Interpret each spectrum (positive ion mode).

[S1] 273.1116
major [above 20% of base peak]: [242.093 [C15H14O3+•]	231.138	232.141	273.111 [C16H17O4+ precursor]	91.054 [C7H7+]]
moderate [5-20%]: [105.070 [C8H9+]	214.099 [C14H14O2+•]	213.091 [C14H13O2+ (loss of C2H4O2)]	246.089	243.097]
What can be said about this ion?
Tentative composition C16H17O4+. Estimated probability 0.80. Retention time: 4.6 min.

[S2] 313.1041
major [above 20% of base peak]: [313.105 [C16H18NaO5+ precursor]	151.039 [C8H7O3+]]
moderate [5-20%]: [137.060 [C8H9O2+]	147.044 [C9H7O2+]	159.081 [C11H11O+]]
minor [below 5%]: [253.086 [C16H13O3+ (loss of H5NaO2)]	280.073	81.070 [C6H9+]	295.096	221.061]
Identity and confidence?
C16H18NaO5+; most likely C16H18O5 as [M+Na]+. No structure assigned. Estimated probability 0.73. Retention time: 4.6 min.

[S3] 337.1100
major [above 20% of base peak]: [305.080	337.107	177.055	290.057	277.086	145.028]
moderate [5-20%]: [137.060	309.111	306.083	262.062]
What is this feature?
Reads as calcium adduct ion (CaC17H19N3O2+). Estimated probability 0.64. Retention time: 4.7 min.

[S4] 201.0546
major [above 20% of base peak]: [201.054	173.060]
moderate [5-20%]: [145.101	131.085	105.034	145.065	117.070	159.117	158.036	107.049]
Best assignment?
Tentative composition C12H9O3+. Retention time: 4.7 min.

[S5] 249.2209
major [above 20% of base peak]: [249.221 [C17H29O+ precursor]	231.138	137.096 [C9H13O+]	81.070 [C6H9+]	95.086 [C7H11+]	109.101 [C8H13+]	67.055 [C5H7+]]
moderate [5-20%]: [93.070 [C7H9+]	189.091	123.080 [C8H11O+]]
Which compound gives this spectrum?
Composition C17H29O+; not identified further. Estimated probability 0.99. Retention time: 4.8 min.

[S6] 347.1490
major [above 20% of base peak]: [241.122 [C16H17O2+]	259.133 [C16H19O3+ (loss of C3H4O3)]	213.127 [C15H17O+]	273.148 [C17H21O3+ (loss of C2H2O3)]	231.102 [C14H15O3+]	185.132 [C14H17+]	215.143 [C15H19O+]	173.096 [C12H13O+]	231.137 [C15H19O2+]	347.147 [C19H23O6+ precursor]]
Identity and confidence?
C19H23O6+; most likely C19H22O6 as [M+H]+. No structure assigned. Estimated probability 0.75. Retention time: 4.8 min.

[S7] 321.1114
major [above 20% of base peak]: [321.112 [C20H17O4+ precursor]	289.086 [C19H13O3+ (loss of CH4O)]	306.087 [C19H14O4+•]	261.090 [C18H13O2+ (loss of C2H4O2)]]
moderate [5-20%]: [233.096 [C17H13O+ (loss of C3H4O3)]	177.055 [C10H9O3+]	260.082 [C18H12O2+•]	290.092	293.117 [C19H17O3+ (loss of CO)]	278.094 [C18H14O3+•]]
Which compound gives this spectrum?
C20H17O4+; most likely C20H16O4 as [M+H]+. No structure assigned. Estimated probability 0.85. Retention time: 4.8 min.

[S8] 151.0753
major [above 20% of base peak]: [105.070 [C8H9+ (loss of CH2O2)]	79.054 [C6H7+ (loss of C3H4O2)]	95.085 [C7H11+ (loss of C2O2)]]
moderate [5-20%]: [123.080 [C8H11O+ (loss of CO)]	91.054 [C7H7+ (loss of C2H4O2)]	95.049 [C6H7O+ (loss of C3H4O)]	81.034 [C5H5O+ (loss of C4H6O)]	151.075 [C9H11O2+ precursor]	133.065 [C9H9O+ (loss of H2O)]	107.085 [C8H11+ (loss of CO2)]]
Which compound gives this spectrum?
Composition C9H11O2+; not identified further. This scan alone may not settle the call. Estimated probability 0.98. Retention time: 4.8 min.

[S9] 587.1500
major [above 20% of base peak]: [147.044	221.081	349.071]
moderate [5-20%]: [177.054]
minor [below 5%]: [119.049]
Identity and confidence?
Tentative formulas, best first: C27H27N2O13+ (score 0.24, explains 87%). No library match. Retention time: 4.9 min.

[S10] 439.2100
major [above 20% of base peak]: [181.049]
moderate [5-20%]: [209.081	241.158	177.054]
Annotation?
Tentative formulas, best first: C26H31O6+ (score 0.28, explains 71%). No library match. Retention time: 5.0 min.

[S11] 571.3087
major [above 20% of base peak]: [147.044 [C9H7O2+]	571.308 [C27H48NaO11+ precursor]	323.091	221.080 [C12H13O4+]]
moderate [5-20%]: [148.047	119.049 [C8H7O+]	332.084	345.097	177.054 [C10H9O3+]]
minor [below 5%]: [207.866]
What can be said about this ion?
Tentative composition C27H48NaO11+. This ion alone may not settle the call. Estimated probability 0.62. Retention time: 5.0 min.

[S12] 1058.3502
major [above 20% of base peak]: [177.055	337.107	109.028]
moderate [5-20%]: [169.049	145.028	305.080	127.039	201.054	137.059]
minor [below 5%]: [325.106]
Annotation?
Low-mass fragments fit 169.049 C8H9O4+, 127.039 C6H7O3+, 109.028 C6H5O2+. No formula scored well. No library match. Retention time: 5.0 min.

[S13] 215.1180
major [above 20% of base peak]: [215.118 [C13H15N2O+ precursor]	137.071 [C7H9N2O+ (loss of C6H6)]]
moderate [5-20%]: [107.060 [C6H7N2+]	159.117 [C12H15+ (loss of CN2O)]	145.102 [C11H13+ (loss of C2H2N2O)]	131.085 [C10H11+ (loss of C3H4N2O)]	107.049 [C7H7O+]	125.071 [C6H9N2O+ (loss of C7H6)]	159.080 [C11H11O+ (loss of C2H4N2)]	79.054 [C6H7+]]
What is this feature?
Tentative composition C13H15N2O+. Estimated probability 0.57. Retention time: 5.3 min.
Structure candidates for C13H14N2O [M+H]+, most likely first: Butrepyrazinone, Cc1nc(Cc2ccccc2)c(=O)[nH]c1C (0.07); 2-(2-ethyl-3H-1-benzofuran-2-yl)-1H-imidazole, CCC1(c2ncc[nH]2)Cc2ccccc2O1 (0.04); something else (0.89)

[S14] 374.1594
major [above 20% of base peak]: [259.133 [C16H19O3+]	213.128 [C15H17O+]	241.122 [C16H17O2+]	215.143 [C15H19O+]	173.096 [C12H13O+]	231.139 [C15H19O2+]	217.086 [C13H13O3+]	333.133 [C18H21O6+ (loss of C2H3N)]]
moderate [5-20%]: [287.127 [C17H19O4+ (loss of C3H5NO2)]	351.144]
What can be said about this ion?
Tentative composition C20H24NO6+. Estimated probability 0.86. Retention time: 5.4 min.

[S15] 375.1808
major [above 20% of base peak]: [335.219	259.132 [C16H19O3+]	213.127 [C15H17O+]	173.096 [C12H13O+]	217.086 [C13H13O3+]]
moderate [5-20%]: [231.139 [C15H19O2+]	260.136	215.143 [C15H19O+]	241.121 [C16H17O2+]	145.100 [C11H13+]]
Which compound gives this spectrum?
Tentative composition C21H27O6+. This scan alone may not settle the call. Estimated probability 0.72. Retention time: 5.5 min.

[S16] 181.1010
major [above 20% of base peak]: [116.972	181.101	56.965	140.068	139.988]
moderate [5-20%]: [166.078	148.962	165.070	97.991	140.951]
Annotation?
Composition C14H13+; not identified further. May be an in-source fragment. Much of the strong signal is not assigned to this ion. Retention time: 5.7 min.

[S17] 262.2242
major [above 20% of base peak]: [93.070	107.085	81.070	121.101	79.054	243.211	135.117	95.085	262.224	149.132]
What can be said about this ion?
C18H29O+; most likely C18H30O2 as [M+H-H2O]+. No structure assigned. What was isolated is the M+1 isotope of that ion. Estimated probability 0.73. Retention time: 5.9 min.

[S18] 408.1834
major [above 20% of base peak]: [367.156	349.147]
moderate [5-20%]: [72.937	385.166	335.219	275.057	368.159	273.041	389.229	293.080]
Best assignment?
Tentative formulas, best first: C24H27ClN3O+ (score 0.08, explains 35%). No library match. Retention time: 6.0 min.

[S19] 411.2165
major [above 20% of base peak]: [217.159 [C15H21O+]	177.055 [C10H9O3+]	125.096 [C8H13O+]]
moderate [5-20%]: [195.065 [C10H11O4+]	199.149 [C15H19+]	218.163	151.112 [C10H15O+]	145.028 [C9H5O2+]	93.070 [C7H9+]	133.101 [C10H13+]]
Which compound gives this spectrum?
C25H31O5+; most likely C25H30O5 as [M+H]+. No structure assigned. Estimated probability 0.71. Retention time: 6.1 min.

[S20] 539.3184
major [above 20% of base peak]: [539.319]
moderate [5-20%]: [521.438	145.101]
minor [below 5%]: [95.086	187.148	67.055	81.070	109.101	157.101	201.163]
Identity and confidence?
Low-mass fragments fit 157.101 C12H13+, 145.101 C11H13+, 109.101 C8H13+, 95.086 C7H11+, 81.070 C6H9+, 67.055 C5H7+. No formula scored well. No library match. Retention time: 6.4 min.

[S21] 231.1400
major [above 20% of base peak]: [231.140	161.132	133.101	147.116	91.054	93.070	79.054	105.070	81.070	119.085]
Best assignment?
Low-mass fragments fit 81.070 C6H9+. No formula scored well. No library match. Retention time: 6.7 min.

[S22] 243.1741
major [above 20% of base peak]: [243.174 [C17H23O+ precursor]]
moderate [5-20%]: [91.018	131.085 [C10H11+]	105.070 [C8H9+]	145.101 [C11H13+ (loss of C6H10O)]	91.054 [C7H7+]	173.133 [C13H17+ (loss of C4H6O)]	159.117 [C12H15+ (loss of C5H8O)]	93.070 [C7H9+]	187.148 [C14H19+ (loss of C3H4O)]]
Identity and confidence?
A weak lead: FA 17:5, C17H24O2, [M+H-H2O]+. Estimated probability 0.50. Retention time: 6.7 min.

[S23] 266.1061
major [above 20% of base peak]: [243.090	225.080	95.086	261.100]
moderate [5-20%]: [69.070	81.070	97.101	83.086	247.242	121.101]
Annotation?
Low-mass fragments fit 121.101 C9H13+, 97.101 C7H13+, 95.086 C7H11+, 83.086 C6H11+, 81.070 C6H9+, 69.070 C5H9+. No formula scored well. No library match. Retention time: 6.9 min.

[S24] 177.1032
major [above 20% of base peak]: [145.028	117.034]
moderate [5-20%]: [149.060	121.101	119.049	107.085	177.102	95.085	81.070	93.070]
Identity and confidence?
Low-mass fragments fit 121.101 C9H13+, 107.085 C8H11+, 95.085 C7H11+, 93.070 C7H9+, 81.070 C6H9+. No formula scored well. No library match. Retention time: 6.9 min.

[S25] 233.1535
major [above 20% of base peak]: [233.154 [C15H21O2+ precursor]]
moderate [5-20%]: [187.149 [C14H19+ (loss of CH2O2)]	168.946	109.102 [C8H13+]	96.863	73.029 [C3H5O2+]]
Identity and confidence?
C15H21O2+; most likely C15H20O2 as [M+H]+. No structure assigned. Estimated probability 0.70. Retention time: 7.2 min.
Structure candidates for C15H20O2 [M+H]+, most likely first: 2-(2-propan-2-yl-2,3-dihydro-1H-inden-5-yl)propanoic acid, CC(C(=O)O)c1ccc2c(c1)CC(C(C)C)C2 (0.08); 3-butyl-6-phenyloxan-2-one, CCCCC1CCC(c2ccccc2)OC1=O (0.06); something else (0.86)

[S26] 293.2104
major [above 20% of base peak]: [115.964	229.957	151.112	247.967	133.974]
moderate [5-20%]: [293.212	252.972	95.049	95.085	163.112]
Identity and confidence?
Low-mass fragments fit 163.112 C11H15O+, 151.112 C10H15O+, 95.085 C7H11+, 95.049 C6H7O+. No formula scored well. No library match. Retention time: 9.8 min.

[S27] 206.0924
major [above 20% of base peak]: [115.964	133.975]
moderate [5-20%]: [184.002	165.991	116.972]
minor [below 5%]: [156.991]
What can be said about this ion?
Tentative composition C10H12N3O2+. Much of the strong signal is not assigned to this ion. Retention time: 10.2 min.

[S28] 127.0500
major [above 20% of base peak]: [59.061	85.076	85.040 [C3H5N2O+ (loss of C2H2O)]	127.050 [C5H7N2O2+ precursor]	84.044 [C4H6NO+ (loss of HNCO)]	69.034 [C4H5O+ (loss of CH2N2O)]	85.047	58.066	86.035]
moderate [5-20%]: [84.056]
Identity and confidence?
C5H7N2O2+; most likely C5H6N2O2 as [M+H]+. No structure assigned. Estimated probability 0.81. Retention time: 11.8 min.
Structure candidates for C5H6N2O2 [M+H]+, most likely first: 4-hydroxy-2-methyl-1H-pyrimidin-6-one, Cc1nc(O)cc(=O)[nH]1 (0.13); 6-methyl-1H-pyrimidine-2,4-dione, Cc1cc(=O)[nH]c(=O)[nH]1 (0.03); something else (0.84)

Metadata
Source given for the study: C57BL/6N
Instrument: Q Exactive
Latitude and longitude as deposited: 42.06 N, 87.67 W
Time: pre sleep deprivation
Material: rodent bedding
Extract: methanol-water (1:1)
Method: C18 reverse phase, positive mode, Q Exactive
Dataset: ONR Primary - Stool
